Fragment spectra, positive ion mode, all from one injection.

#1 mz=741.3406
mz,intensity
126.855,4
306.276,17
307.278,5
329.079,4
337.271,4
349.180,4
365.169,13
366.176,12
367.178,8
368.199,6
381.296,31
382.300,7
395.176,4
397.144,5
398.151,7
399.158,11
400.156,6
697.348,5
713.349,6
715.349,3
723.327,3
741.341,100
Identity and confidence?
Losses from the precursor: H2O to 723.327, CO2 to 697.348. Retention 10.7 min.

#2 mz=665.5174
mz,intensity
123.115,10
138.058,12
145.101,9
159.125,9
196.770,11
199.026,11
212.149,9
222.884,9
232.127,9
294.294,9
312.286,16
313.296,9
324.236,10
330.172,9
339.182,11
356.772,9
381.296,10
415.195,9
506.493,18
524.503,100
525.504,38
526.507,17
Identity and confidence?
Small ions: 145.101 C11H13+. Retention 10.8 min.

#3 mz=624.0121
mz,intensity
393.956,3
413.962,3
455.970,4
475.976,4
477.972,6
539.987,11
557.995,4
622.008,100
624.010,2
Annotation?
Likely inorganic or metal-containing ion. Retention 11.0 min.

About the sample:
Sample origin: Homo sapiens
Acquired on: maXis
Preparation in this study: C18 reversed-phase LC-MS/MS, positive polarity, maXis instrument.
Method: C18 LC-MS/MS, positive mode, maXis
Material: stool
Clinical group: inflammatory bowel disease
Data set: IBD Biobank Stool Samples - C18-LC-MS/MS Positive Polarity
Repository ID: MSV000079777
